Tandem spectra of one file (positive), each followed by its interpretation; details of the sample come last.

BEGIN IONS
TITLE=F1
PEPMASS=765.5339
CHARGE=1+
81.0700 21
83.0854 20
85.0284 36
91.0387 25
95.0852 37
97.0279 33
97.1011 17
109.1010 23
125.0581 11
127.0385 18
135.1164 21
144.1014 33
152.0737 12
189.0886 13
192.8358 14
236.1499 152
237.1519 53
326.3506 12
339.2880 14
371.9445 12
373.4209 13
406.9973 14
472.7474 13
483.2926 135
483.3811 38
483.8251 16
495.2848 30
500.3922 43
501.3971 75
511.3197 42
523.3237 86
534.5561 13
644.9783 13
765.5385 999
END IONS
Small ions: 135.1164 C10H15+, 109.1010 C8H13+, 97.1011 C7H13+, 95.0852 C7H11+, 91.0387 C3H7O3+, 85.0284 C4H5O2+, 83.0854 C6H11+, 81.0700 C6H9+. tR 679 s.

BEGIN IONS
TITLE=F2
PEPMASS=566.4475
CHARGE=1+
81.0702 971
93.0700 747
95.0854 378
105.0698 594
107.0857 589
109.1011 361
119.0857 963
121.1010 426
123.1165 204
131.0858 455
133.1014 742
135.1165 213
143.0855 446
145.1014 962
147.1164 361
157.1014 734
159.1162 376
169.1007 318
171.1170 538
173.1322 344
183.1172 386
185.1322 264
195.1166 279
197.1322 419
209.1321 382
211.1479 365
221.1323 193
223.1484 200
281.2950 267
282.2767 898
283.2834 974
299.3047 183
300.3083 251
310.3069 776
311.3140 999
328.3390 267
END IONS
Small ions: 173.1322 C13H17+, 171.1170 C13H15+, 157.1014 C12H13+, 147.1164 C11H15+, 145.1014 C11H13+, 143.0855 C11H11+, 135.1165 C10H15+, 133.1014 C10H13+, 131.0858 C10H11+, 123.1165 C9H15+, 121.1010 C9H13+, 119.0857 C9H11+, 109.1011 C8H13+, 107.0857 C8H11+, 105.0698 C8H9+, 95.0854 C7H11+, 93.0700 C7H9+, 81.0702 C6H9+. tR 680 s.

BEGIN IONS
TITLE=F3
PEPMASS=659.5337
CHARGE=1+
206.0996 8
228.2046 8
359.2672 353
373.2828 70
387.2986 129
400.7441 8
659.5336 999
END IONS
Ion formula probably C38H72N2NaO5+. This ion alone may not settle the call. (p = 0.79). tR 680 s.
Peak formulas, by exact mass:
659.5336 C38H72N2NaO5+ (precursor)
387.2986 C22H40N2NaO2+
373.2828 C21H38N2NaO2+
359.2672 C20H36N2NaO2+

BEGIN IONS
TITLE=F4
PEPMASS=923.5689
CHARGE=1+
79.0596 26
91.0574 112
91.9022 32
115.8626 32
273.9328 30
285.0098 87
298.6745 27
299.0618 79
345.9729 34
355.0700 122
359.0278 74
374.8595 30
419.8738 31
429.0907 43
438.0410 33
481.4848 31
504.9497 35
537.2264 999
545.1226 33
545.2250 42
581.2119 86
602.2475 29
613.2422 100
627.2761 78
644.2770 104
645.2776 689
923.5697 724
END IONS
C56H76N4NaO6+; most likely C56H76N4O6 as [M+Na]+. No structure assigned. Likely class: Tetrapyrroles and derivatives. This ion alone may not settle the call. (p = 0.88). tR 682 s.
Peak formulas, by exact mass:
923.5697 C56H76N4NaO6+ (precursor)
645.2776 C37H40N3NaO6+•
613.2422 C35H34N4NaO5+

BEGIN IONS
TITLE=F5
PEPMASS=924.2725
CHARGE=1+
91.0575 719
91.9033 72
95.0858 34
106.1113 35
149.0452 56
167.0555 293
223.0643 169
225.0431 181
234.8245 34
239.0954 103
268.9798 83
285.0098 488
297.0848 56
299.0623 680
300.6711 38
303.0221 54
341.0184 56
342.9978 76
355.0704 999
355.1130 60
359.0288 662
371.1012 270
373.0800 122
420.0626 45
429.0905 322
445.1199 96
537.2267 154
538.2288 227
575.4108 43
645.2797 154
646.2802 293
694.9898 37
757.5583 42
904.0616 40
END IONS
Reads as siloxane background ion. (p = 0.95). tR 684 s.

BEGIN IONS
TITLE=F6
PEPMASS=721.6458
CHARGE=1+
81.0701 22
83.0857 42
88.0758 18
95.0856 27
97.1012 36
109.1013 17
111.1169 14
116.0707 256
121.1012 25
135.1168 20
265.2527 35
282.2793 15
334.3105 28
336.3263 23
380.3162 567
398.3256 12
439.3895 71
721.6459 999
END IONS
Formula candidates: C44H85N2O5+, score 0.15. Small ions: 116.0707 C5H10NO2+, 97.1012 C7H13+, 83.0857 C6H11+. tR 686 s.

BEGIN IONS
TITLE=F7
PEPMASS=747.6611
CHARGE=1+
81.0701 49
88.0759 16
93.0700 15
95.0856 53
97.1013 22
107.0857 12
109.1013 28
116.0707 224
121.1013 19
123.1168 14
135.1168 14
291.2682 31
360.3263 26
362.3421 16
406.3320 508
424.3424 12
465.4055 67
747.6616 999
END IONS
Formula candidates: C46H87N2O5+, score 0.13. Small ions: 116.0707 C5H10NO2+, 109.1013 C8H13+, 95.0856 C7H11+, 81.0701 C6H9+. tR 686 s.

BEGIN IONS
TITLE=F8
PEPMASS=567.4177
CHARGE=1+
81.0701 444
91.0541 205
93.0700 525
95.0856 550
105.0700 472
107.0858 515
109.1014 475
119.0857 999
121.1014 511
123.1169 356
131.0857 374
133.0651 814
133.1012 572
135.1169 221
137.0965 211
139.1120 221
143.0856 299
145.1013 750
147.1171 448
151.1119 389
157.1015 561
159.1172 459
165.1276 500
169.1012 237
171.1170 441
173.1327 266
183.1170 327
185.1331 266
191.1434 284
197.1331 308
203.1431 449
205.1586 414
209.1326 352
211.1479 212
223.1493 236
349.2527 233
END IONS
[M+H]+ of C40H54O2; a weak lead is 4'-hydroxyechinenone, CC(C=CC=C(C)C=CC1=C(C)C(=O)CCC1(C)C)=CC=CC=C(C)C=CC=C(C)C=CC1=C(C)C(O)CCC1(C)C or something close to it. Likely class: Prenol lipids. (p = 0.51). tR 688 s.
Peak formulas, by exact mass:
349.2527 C25H33O+
223.1493 C17H19+
211.1479 C16H19+
209.1326 C16H17+
205.1586 C14H21O+
203.1431 C14H19O+
197.1331 C15H17+
191.1434 C13H19O+
185.1331 C14H17+
183.1170 C14H15+
173.1327 C13H17+
171.1170 C13H15+
169.1012 C13H13+
165.1276 C11H17O+
159.1172 C12H15+
157.1015 C12H13+
151.1119 C10H15O+
147.1171 C11H15+
145.1013 C11H13+
143.0856 C11H11+
139.1120 C9H15O+
137.0965 C9H13O+
135.1169 C10H15+
133.1012 C10H13+
133.0651 C9H9O+
131.0857 C10H11+
123.1169 C9H15+
121.1014 C9H13+
119.0857 C9H11+
109.1014 C8H13+
107.0858 C8H11+
105.0700 C8H9+
95.0856 C7H11+
93.0700 C7H9+
91.0541 C7H7+
81.0701 C6H9+
Structure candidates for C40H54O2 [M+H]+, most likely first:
3'-Hydroxyechinenone, CC(C=CC=C(C)C=CC1=C(C)CC(O)CC1(C)C)=CC=CC=C(C)C=CC=C(C)C=CC1=C(C)C(=O)CCC1(C)C: 17%
4'-hydroxyechinenone, CC(C=CC=C(C)C=CC1=C(C)C(=O)CCC1(C)C)=CC=CC=C(C)C=CC=C(C)C=CC1=C(C)C(O)CCC1(C)C: 10%
CC(C=CC=C(C)C=CC1=C(C)C(=O)CCC1(C)C)=CC=CC=C(C)C=CC=C(C)C=CC1=C(C)CCC(O)C1(C)C: 4%
not listed: 69%

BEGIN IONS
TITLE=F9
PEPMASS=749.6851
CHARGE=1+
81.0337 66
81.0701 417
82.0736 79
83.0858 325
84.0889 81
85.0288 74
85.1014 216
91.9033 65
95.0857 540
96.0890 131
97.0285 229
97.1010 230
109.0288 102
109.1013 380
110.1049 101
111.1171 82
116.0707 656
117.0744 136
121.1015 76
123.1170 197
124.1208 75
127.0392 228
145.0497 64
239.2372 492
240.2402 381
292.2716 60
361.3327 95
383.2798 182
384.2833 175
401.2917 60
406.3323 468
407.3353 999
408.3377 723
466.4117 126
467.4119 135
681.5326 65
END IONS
Small ions: 123.1170 C9H15+, 121.1015 C9H13+, 116.0707 C5H10NO2+, 111.1171 C8H15+, 109.1013 C8H13+, 97.1010 C7H13+, 95.0857 C7H11+, 85.1014 C6H13+, 85.0288 C4H5O2+, 83.0858 C6H11+, 81.0701 C6H9+. tR 692 s.

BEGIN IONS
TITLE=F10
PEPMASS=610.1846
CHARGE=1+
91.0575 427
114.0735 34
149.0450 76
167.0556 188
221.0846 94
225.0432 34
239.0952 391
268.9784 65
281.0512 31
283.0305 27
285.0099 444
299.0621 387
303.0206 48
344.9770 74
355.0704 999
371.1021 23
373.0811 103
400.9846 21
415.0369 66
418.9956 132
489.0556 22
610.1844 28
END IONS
Reads as siloxane background ion. (p = 0.95). tR 692 s.

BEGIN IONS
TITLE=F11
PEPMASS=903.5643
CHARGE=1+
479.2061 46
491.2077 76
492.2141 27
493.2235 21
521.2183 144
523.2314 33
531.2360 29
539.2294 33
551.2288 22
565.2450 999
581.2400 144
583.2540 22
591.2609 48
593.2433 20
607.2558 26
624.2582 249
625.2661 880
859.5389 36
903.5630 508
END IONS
C55H75N4O7+; most likely C55H74N4O7 as [M+H]+. No structure assigned. Likely class: Tetrapyrroles and derivatives. This scan alone may not settle the call. (p = 0.90). tR 694 s.
Peak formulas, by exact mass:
903.5630 C55H75N4O7+ (precursor)
625.2661 C35H37N4O7+
624.2582 C35H36N4O7+•
591.2609 C35H35N4O5+
581.2400 C33H33N4O6+
565.2450 C33H33N4O5+
521.2183 C31H29N4O4+

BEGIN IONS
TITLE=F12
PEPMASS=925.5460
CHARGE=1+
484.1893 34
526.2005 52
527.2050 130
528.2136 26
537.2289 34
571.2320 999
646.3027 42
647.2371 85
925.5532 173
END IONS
C55H74N4NaO7+; most likely C55H74N4O7 as [M+Na]+. No structure assigned. Likely class: Tetrapyrroles and derivatives. This ion alone may not settle the call. (p = 0.82). tR 696 s.

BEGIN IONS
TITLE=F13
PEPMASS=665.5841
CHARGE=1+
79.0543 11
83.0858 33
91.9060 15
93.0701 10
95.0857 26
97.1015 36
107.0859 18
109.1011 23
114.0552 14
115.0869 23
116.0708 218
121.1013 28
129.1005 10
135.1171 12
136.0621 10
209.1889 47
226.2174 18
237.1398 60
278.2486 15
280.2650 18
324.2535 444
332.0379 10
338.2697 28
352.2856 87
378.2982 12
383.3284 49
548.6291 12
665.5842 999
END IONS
Ion formula probably C40H77N2O5+. The call may need more than this one scan. (p = 0.57). tR 696 s.
Peak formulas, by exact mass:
665.5842 C40H77N2O5+ (precursor)
383.3284 C22H43N2O3+
352.2856 C21H38NO3+
338.2697 C20H36NO3+
324.2535 C19H34NO3+
280.2650 C18H34NO+
237.1398 C16H17N2+
226.2174 C14H28NO+
209.1889 C14H25O+
121.1013 C9H13+
116.0708 C5H10NO2+
115.0869 C5H11N2O+
109.1011 C8H13+
97.1015 C7H13+
95.0857 C7H11+
83.0858 C6H11+
Structure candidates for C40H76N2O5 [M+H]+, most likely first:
CCCCCCCCC=CCCCCCCCC(=O)OC(CCCCCCCC)CCCCCCCC(=O)NC(CCCN)C(=O)O: 4%
CCCCCCCCCCCCCC(CC(=O)NC(CCCN)C(=O)O)OC(=O)CCCCCCCCCC1CC1CCCCCC: 3%
CCCCCCCCC=CCCCCCCCC(=O)OC(CCCCCCCCCCCCCC)CC(=O)NC(CCCN)C(=O)O (in silico): 3%
not listed: 90%

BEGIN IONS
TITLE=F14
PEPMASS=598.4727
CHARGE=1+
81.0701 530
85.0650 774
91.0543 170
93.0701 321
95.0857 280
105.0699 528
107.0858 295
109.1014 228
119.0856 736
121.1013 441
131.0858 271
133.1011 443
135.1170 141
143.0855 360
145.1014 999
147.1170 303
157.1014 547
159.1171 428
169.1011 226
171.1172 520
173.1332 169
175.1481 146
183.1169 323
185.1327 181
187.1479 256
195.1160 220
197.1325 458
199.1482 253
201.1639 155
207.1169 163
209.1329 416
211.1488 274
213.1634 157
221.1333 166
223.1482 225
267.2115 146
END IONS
Small ions: 173.1332 C13H17+, 171.1172 C13H15+, 169.1011 C13H13+, 159.1171 C12H15+, 157.1014 C12H13+, 147.1170 C11H15+, 145.1014 C11H13+, 143.0855 C11H11+, 135.1170 C10H15+, 133.1011 C10H13+, 131.0858 C10H11+, 121.1013 C9H13+, 119.0856 C9H11+, 109.1014 C8H13+, 107.0858 C8H11+, 105.0699 C8H9+, 95.0857 C7H11+, 93.0701 C7H9+, 91.0543 C7H7+, 81.0701 C6H9+. tR 703 s.

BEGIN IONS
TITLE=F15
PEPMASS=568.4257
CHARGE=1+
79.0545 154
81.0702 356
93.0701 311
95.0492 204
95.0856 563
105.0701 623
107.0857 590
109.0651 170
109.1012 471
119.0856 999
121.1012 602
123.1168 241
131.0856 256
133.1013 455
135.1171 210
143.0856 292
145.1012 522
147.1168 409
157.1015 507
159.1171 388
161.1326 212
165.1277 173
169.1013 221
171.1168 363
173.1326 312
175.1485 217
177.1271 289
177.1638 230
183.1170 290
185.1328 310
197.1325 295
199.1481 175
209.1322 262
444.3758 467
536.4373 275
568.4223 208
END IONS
Small ions: 173.1326 C13H17+, 171.1168 C13H15+, 169.1013 C13H13+, 161.1326 C12H17+, 159.1171 C12H15+, 157.1015 C12H13+, 147.1168 C11H15+, 145.1012 C11H13+, 143.0856 C11H11+, 135.1171 C10H15+, 133.1013 C10H13+, 131.0856 C10H11+, 123.1168 C9H15+, 121.1012 C9H13+, 119.0856 C9H11+, 109.1012 C8H13+, 107.0857 C8H11+, 105.0701 C8H9+, 95.0856 C7H11+, 93.0701 C7H9+, 81.0702 C6H9+, 79.0545 C6H7+. tR 704 s.

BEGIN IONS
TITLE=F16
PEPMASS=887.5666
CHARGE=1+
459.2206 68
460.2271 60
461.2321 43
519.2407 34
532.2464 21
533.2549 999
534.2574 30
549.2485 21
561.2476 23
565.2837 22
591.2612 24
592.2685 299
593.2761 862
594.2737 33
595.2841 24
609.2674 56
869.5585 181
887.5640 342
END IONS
Ion formula probably C55H75N4O6+. (p = 0.57). tR 708 s.
Peak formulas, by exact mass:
887.5640 C55H75N4O6+ (precursor)
869.5585 C55H73N4O5+ (loss of H2O)
609.2674 C35H37N4O6+
593.2761 C35H37N4O5+
592.2685 C37H38NO6+
533.2549 C33H33N4O3+
460.2271 C32H30NO2+
459.2206 C30H27N4O+

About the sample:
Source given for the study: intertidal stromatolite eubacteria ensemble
Instrument: Q Exactive
Preparation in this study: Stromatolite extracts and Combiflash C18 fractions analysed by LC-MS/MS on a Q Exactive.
Setting: intertidal pool
Flag: 3
Material: stromatolite
Project: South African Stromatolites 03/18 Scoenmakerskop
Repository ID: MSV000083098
